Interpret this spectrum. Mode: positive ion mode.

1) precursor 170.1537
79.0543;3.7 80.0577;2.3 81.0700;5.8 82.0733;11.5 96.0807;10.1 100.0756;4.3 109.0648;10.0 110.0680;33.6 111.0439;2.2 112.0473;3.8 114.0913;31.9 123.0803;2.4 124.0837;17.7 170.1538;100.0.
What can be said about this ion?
Tentative composition C10H20NO+. RT 164 s.

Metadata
Source given for the study: environmental samples
Mass spectrometer: Q Exactive
Method: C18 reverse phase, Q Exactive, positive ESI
Extract: solid phase extraction (PPL), methanol
Material: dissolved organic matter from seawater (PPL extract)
Data set: Lab ETNP 2017 and 2018
